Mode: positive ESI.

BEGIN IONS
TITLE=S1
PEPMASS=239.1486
81.069 16 C6H9+
88.945 5
88.979 10
89.058 100 C4H9O2+ (*CCOCCO)
95.087 12
97.099 8
133.086 74 C6H13O3+ (*CCOCCOCCO)
134.085 5
146.026 2
152.106 6
163.076 7
168.927 4
168.996 4
181.130 9
184.066 6
195.123 8
200.889 7
203.882 4
204.878 6
210.990 6
215.904 6
216.913 4
217.011 5
218.080 6
224.945 7
233.070 5
239.147 38 precursor
END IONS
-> Likely pentaethylene glycol, OCCOCCOCCOCCOCCO (C10H22O6, [M+H]+). Likely class: Organooxygen compounds. This scan alone may not settle the call. tR 1.4 min.
Structure candidates for C10H22O6 [M+H]+, most likely first: 0.83 pentaethylene glycol, OCCOCCOCCOCCOCCO | 0.17 something else

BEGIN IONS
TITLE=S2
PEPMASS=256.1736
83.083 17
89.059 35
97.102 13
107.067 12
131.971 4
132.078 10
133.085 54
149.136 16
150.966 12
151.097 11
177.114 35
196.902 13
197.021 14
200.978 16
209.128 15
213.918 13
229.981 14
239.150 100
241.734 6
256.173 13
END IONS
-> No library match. No confident formula. tR 1.4 min.

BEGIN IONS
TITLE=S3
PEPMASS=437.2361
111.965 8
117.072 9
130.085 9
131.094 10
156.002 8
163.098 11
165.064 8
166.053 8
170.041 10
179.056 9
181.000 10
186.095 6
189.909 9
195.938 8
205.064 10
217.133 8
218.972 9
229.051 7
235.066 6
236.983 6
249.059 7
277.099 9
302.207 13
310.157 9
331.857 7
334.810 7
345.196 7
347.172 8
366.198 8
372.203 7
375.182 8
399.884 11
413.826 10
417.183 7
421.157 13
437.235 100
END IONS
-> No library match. No confident formula. Fragments with one fitting formula: 165.064 C8H9N2O2+, 130.085 C6H12NO2+. tR 1.4 min.

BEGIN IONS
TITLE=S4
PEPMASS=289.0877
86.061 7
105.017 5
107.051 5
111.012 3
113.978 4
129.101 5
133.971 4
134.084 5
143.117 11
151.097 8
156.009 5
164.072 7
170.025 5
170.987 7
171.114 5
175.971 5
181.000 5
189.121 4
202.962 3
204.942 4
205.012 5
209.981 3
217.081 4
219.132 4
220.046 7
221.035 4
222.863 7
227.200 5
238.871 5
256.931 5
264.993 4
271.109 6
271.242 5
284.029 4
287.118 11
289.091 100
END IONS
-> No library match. No confident formula. Fragments with one fitting formula: 105.017 C3H5O4+. tR 1.4 min.

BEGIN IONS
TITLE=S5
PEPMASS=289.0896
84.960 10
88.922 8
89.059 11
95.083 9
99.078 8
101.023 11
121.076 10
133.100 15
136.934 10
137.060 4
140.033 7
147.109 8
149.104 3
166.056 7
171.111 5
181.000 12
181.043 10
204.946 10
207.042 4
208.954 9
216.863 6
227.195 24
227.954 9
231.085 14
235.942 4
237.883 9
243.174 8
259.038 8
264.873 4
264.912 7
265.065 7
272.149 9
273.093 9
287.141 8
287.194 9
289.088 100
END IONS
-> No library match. No confident formula. Fragments with one fitting formula: 140.033 C6H6NO3+, 89.059 C4H9O2+. Possible markers: 89.059 (polyethylene glycol unit). tR 1.4 min.

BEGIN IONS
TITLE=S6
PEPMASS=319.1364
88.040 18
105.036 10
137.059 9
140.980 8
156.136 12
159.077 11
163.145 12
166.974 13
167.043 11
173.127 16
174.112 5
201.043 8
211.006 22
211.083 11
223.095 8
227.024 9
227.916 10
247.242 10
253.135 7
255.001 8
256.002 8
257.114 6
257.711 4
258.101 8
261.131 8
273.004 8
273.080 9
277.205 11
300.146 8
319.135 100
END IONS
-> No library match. No confident formula. Fragments with one fitting formula: 174.112 C8H16NO3+, 173.127 C8H17N2O2+, 137.059 C8H9O2+. tR 1.4 min.

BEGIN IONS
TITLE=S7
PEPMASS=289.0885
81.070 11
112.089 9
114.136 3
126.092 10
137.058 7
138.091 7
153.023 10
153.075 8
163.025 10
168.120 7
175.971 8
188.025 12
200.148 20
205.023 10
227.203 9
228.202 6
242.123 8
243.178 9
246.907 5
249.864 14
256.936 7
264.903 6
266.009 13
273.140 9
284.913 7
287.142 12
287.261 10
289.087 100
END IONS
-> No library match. No confident formula. Fragments with one fitting formula: 153.075 C5H13O5+, 138.091 C8H12NO+, 81.070 C6H9+. tR 1.5 min.

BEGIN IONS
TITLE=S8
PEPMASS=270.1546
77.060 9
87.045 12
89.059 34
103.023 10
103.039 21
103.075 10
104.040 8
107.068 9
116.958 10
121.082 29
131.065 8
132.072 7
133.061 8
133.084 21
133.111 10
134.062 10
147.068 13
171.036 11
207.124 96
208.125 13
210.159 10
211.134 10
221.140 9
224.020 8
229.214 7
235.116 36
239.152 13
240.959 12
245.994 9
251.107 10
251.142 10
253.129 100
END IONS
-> Tentative composition C10H24NO7+. tR 1.5 min.

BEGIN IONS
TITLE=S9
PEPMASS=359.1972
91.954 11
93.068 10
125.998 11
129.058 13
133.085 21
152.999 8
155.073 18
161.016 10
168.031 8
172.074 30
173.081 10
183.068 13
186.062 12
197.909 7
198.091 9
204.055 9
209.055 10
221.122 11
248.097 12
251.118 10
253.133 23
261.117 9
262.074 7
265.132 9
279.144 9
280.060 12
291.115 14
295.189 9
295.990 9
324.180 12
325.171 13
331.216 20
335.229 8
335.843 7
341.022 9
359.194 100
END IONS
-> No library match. No confident formula. Fragments with one fitting formula: 173.081 C9H9N4+, 133.085 C6H13O3+. Possible markers: 133.085 (polyethylene glycol unit). tR 1.6 min.

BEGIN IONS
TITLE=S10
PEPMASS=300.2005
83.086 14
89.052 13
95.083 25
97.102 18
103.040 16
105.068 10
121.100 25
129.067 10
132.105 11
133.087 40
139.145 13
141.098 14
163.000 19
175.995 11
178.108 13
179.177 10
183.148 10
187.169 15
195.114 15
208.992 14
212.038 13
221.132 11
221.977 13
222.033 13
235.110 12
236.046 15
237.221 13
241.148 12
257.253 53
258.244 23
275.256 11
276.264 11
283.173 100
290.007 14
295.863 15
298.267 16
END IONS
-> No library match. No confident formula. Mass differences fit NH3 to 283.173. tR 1.8 min.

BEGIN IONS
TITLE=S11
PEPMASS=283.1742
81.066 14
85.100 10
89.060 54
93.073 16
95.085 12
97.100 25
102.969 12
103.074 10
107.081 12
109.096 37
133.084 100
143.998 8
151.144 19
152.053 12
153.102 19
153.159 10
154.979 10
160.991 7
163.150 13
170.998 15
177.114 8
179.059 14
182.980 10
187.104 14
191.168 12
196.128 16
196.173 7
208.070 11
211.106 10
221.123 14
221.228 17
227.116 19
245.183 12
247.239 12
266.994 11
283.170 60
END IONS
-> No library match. No confident formula. Fragments with one fitting formula: 107.081 C3H11N2O2+, 103.074 C5H11O2+, 95.085 C7H11+, 89.060 C4H9O2+, 85.100 C6H13+. Possible markers: 89.060 (polyethylene glycol unit). tR 1.9 min.

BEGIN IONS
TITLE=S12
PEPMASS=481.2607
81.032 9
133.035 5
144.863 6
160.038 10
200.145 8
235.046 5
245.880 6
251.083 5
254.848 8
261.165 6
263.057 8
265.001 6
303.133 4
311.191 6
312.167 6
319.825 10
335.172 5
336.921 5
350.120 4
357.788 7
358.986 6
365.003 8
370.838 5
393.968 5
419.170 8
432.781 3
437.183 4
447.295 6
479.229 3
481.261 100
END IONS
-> Tentative composition C20H42NaO11+. Another ion of the same compound would help confirm this. tR 1.9 min.

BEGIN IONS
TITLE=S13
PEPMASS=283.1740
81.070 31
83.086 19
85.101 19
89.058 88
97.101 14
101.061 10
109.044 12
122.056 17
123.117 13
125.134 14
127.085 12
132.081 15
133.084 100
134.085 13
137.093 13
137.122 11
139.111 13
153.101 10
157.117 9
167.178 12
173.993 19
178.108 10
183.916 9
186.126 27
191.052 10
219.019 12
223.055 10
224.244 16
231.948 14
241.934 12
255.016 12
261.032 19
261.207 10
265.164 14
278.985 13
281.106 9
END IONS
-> Tentative composition C12H27O7+. This scan alone may not settle the call. tR 2.0 min.

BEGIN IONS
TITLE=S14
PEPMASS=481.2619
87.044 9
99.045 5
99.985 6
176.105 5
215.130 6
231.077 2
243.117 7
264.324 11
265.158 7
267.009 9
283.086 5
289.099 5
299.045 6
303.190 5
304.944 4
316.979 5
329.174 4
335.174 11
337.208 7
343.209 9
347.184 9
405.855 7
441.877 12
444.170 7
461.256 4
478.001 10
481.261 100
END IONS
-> Tentative composition C20H42NaO11+. Another ion of the same compound would help confirm this. tR 2.0 min.

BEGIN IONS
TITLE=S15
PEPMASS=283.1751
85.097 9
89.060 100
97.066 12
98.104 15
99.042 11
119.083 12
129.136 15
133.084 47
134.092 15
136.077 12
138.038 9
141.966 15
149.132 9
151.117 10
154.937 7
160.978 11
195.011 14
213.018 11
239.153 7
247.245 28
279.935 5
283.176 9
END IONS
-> C12H27O7+; most likely C12H26O7 as [M+H]+. No structure assigned. Much of the strong signal is not assigned to this ion. tR 2.0 min.

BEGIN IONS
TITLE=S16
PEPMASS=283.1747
85.102 8
89.059 100 C4H9O2+
115.073 8
122.083 7
122.104 7
125.138 8
133.085 66 C6H13O3+
146.066 10
149.113 12
153.084 12
155.173 8
171.136 11
177.105 22
177.162 7
179.023 8
185.981 7
199.061 8
209.187 8
215.013 8
218.125 9
220.854 9
221.135 9
230.019 10
230.116 13
231.935 18
238.978 8
247.242 18
257.006 7
259.253 8
261.039 6
263.132 7
263.231 8
265.265 10
274.902 10
279.051 8
283.175 24 precursor
END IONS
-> Tentatively Hexaethylene glycol, OCCOCCOCCOCCOCCOCCO (C12H26O7, [M+H]+). tR 2.0 min.
Structure candidates for C12H26O7 [M+H]+, most likely first: 0.56 Hexaethylene glycol, OCCOCCOCCOCCOCCOCCO | 0.44 something else

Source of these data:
Species: Homo sapiens
Instrument: maXis
Study design: Fecal samples from American Gut Project participants, a subset chosen for high or low plant consumption.
Preparation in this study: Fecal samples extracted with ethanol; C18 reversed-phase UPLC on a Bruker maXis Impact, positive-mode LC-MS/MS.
Material: feces
Method: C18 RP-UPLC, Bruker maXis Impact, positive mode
Extract: ethanol
Dataset: AGP high/low plant consumption subset
